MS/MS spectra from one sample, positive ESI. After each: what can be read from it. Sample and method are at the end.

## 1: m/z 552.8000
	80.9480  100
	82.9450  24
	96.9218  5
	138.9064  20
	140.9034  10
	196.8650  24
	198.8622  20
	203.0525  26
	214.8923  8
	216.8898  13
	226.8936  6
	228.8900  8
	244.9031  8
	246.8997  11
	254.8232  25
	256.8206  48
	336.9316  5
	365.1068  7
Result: Likely inorganic or metal-containing ion. Confidence 0.80. It comes off at 18 s.

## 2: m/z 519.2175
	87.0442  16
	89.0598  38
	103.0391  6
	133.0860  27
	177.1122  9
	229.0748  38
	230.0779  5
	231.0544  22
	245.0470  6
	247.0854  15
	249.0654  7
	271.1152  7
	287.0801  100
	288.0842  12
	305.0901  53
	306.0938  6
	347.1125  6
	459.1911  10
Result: By mass alone: 103.0391 C4H7O3+, 89.0598 C4H9O2+, 87.0442 C4H7O2+. It comes off at 117 s.

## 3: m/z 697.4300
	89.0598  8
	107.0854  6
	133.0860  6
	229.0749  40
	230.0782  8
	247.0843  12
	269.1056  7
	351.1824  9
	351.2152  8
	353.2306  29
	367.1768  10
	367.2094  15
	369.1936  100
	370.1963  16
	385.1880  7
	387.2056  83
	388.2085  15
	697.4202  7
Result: By mass alone: 107.0854 C8H11+, 89.0598 C4H9O2+. It comes off at 192 s.

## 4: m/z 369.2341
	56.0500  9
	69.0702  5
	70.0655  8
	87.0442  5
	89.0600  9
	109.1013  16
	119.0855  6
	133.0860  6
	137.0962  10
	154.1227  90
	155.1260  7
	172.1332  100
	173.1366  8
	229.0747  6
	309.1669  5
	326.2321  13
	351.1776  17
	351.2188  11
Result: By mass alone: 119.0855 C9H11+, 109.1013 C8H13+, 89.0600 C4H9O2+, 70.0655 C4H8N+, 56.0500 C3H6N+. It comes off at 117 s.

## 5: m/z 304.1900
	81.0700  34 C6H9+
	85.0650  37 C5H9O+
	93.0699  26 C7H9+
	95.0855  41 C7H11+
	107.0856  28 C8H11+ (loss of C10H15NO3)
	109.1013  23 C8H13+ (loss of C10H13NO3)
	123.0804  35 C8H11O+ (loss of C10H15NO2)
	125.0961  35 C8H13O+ (loss of C10H13NO2)
	135.0805  25 C9H11O+ (loss of C9H15NO2)
	137.0596  27 C8H9O2+ (loss of C10H17NO)
	151.0756  36 C9H11O2+ (loss of C9H15NO)
	160.0757  32 C10H10NO+ (loss of C8H16O2)
	168.0418  75
	183.0652  35
	231.1379  37 C15H19O2+ (loss of C3H7NO)
	286.1800  100 C18H24NO2+ (loss of H2O)
	287.1587  31
	304.1904  72 C18H26NO3+ (precursor)
Result: Tentative composition C18H26NO3+. Confidence 0.59. It comes off at 192 s.

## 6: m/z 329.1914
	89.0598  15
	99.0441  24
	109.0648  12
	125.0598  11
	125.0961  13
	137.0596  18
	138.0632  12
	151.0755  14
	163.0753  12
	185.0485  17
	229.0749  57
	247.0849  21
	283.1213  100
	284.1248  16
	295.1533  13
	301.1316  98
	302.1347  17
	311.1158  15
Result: By mass alone: 89.0598 C4H9O2+. It comes off at 132 s.

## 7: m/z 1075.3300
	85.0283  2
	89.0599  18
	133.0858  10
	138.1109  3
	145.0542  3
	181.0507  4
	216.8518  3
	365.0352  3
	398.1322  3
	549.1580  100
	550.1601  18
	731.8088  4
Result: The ion is C48H60NaO26+. This ion alone may not settle the call. Much of the strong signal is not assigned to this ion. It comes off at 145 s.

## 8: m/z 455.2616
	81.0700  14 C6H9+
	93.0699  14 C7H9+
	95.0492  15 C6H7O+
	95.0855  24 C7H11+
	99.0441  22 C5H7O2+
	107.0856  18 C8H11+
	109.0648  18 C7H9O+
	109.1012  20 C8H13+
	111.0804  14 C7H11O+
	123.0804  17 C8H11O+
	125.0962  22 C8H13O+
	153.0909  22 C9H13O2+
	155.1071  14 C9H15O2+
	209.1171  18 C12H17O3+
	269.1356  62 C12H22NaO5+ (loss of C10H18O3)
	409.2563  51 C21H38NaO6+ (loss of CH2O2)
	410.2599  17
	455.2644  100 C22H40NaO8+ (precursor)
Result: Tentative composition C22H40NaO8+. This ion alone may not settle the call. Confidence 0.59. It comes off at 192 s.

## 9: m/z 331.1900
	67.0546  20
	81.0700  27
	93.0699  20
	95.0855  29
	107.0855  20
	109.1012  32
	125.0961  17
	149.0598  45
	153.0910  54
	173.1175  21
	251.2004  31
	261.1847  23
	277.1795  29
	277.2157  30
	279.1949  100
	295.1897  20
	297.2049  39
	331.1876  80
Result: Candidate ion formulas, none certain: C20H27O4+ 0.62. If C20H27O4+: fragment formulas: 277.1795 C17H25O3+, 261.1847 C17H25O2+, 173.1175 C9H17O3+, 153.0910 C9H13O2+, 149.0598 C9H9O2+, 125.0961 C8H13O+, 109.1012 C8H13+, 107.0855 C8H11+, 95.0855 C7H11+, 93.0699 C7H9+, 81.0700 C6H9+, 67.0546 C5H7+. It comes off at 197 s.

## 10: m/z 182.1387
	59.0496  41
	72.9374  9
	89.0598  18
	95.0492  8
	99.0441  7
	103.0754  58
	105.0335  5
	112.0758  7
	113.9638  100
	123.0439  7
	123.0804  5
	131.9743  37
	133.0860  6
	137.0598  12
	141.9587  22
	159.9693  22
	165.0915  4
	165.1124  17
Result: The ion is C7H20NO4+. Much of the strong signal is not assigned to this ion. It comes off at 45 s.

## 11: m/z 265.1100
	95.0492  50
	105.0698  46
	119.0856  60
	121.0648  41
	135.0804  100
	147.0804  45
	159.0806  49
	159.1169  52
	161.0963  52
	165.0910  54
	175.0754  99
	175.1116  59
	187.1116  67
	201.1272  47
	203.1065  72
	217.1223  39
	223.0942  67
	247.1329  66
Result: Candidate ion formulas, none certain: C14H18ClN2O+ 0.57. Top candidate: [M+H]+ of C14H17ClN2O. If C14H18ClN2O+: main product ions: 201.1272 C14H17O+, 187.1116 C13H15O+, 175.1116 C12H15O+, 161.0963 C11H13O+, 159.1169 C12H15+, 159.0806 C11H11O+, 147.0804 C10H11O+, 135.0804 C9H11O+, 121.0648 C8H9O+, 119.0856 C9H11+, 105.0698 C8H9+, 95.0492 C6H7O+. It comes off at 90 s.

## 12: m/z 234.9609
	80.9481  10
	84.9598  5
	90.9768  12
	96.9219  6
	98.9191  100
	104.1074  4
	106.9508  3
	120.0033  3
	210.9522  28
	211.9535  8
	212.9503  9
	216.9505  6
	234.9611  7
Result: Likely inorganic or metal-containing ion. Confidence 0.65. It comes off at 15 s.

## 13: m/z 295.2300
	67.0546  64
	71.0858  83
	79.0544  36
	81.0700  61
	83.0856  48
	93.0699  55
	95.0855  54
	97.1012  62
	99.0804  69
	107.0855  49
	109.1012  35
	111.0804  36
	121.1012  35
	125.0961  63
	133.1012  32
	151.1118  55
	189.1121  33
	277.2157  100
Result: By mass alone: 95.0855 C7H11+, 93.0699 C7H9+, 83.0856 C6H11+, 81.0700 C6H9+, 79.0544 C6H7+, 71.0858 C5H11+, 67.0546 C5H7+. It comes off at 176 s.

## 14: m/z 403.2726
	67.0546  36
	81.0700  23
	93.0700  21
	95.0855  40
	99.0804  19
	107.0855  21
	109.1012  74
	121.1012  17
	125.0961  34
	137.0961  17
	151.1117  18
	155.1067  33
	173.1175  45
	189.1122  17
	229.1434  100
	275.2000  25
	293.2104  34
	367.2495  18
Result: By mass alone: 121.1012 C9H13+, 109.1012 C8H13+, 107.0855 C8H11+, 95.0855 C7H11+, 93.0700 C7H9+, 81.0700 C6H9+, 67.0546 C5H7+. It comes off at 182 s.

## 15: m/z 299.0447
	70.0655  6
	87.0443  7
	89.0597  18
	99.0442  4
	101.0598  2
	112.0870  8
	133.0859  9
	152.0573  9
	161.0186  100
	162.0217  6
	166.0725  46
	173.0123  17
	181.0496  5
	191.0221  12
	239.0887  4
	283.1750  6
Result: By mass alone: 89.0597 C4H9O2+, 87.0443 C4H7O2+, 70.0655 C4H8N+. It comes off at 29 s.

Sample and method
Species: Homo sapiens
Mass spectrometer: Q Exactive
Material: oral cavity swab
Method: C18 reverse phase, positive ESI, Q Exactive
Extract: ethanol-water (9:1)
Time: day 2
